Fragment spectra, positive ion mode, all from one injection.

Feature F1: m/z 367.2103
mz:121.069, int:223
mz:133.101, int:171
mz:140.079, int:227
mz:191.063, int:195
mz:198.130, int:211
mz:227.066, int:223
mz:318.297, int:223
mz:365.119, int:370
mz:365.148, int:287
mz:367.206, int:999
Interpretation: Small ions: 133.101 C10H13+. No formula scored well. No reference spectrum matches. RT = 5.2 min

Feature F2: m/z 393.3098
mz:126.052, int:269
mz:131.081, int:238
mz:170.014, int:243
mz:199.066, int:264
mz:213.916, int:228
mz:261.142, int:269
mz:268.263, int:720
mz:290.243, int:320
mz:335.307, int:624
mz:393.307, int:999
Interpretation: Best ion formula, uncertain: C21H42N2NaO3+. This scan alone may not settle the call. RT = 5.2 min

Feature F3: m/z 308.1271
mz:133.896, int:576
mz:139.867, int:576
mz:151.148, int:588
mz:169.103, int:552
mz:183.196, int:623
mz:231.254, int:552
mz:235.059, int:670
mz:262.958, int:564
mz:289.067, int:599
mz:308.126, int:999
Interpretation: Small ions: 151.148 C11H19+. No formula scored well. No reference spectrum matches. RT = 5.1 min

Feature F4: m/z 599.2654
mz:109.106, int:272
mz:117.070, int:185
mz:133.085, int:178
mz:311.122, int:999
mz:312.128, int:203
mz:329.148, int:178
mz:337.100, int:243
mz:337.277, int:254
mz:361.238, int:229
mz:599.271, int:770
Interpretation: Small ions: 117.070 C9H9+. No formula scored well. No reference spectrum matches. RT = 5.5 min

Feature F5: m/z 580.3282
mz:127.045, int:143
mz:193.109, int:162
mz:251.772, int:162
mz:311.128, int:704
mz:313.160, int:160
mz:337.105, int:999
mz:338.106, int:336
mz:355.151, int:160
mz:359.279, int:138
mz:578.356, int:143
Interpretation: Formula candidates: C27H51NO10P+ (score 0.15, explains 62%). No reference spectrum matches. RT = 5.5 min

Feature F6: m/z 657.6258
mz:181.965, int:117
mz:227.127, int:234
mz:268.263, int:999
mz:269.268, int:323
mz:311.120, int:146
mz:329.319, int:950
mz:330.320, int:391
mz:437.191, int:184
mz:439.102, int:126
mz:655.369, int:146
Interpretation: Possibly a dimer of the ion at 329.319. No formula scored well. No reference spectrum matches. RT = 5.4 min

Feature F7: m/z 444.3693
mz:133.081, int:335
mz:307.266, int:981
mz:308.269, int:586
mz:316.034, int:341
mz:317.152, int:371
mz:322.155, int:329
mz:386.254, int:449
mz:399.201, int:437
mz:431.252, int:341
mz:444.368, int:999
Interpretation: No formula scored well. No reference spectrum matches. RT = 5.1 min

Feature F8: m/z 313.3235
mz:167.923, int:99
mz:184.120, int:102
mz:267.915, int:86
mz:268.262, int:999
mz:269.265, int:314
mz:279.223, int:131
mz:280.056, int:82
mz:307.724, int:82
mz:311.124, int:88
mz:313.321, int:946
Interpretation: Best ion formula, uncertain: C19H41N2O+. RT = 5.3 min.
Fragment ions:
- 268.262 = C17H34NO+ loss of C2H7N
- 313.321 = precursor

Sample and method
Organism or sample type: Homo sapiens
Mass spectrometer: maXis
Method: C18 reverse phase, ESI positive, maXis
Extract: ethanol-water (1:1)
Material: hand skin swab
Clinical group: healthy
Project: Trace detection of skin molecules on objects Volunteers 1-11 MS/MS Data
Tags: proteomics
Repository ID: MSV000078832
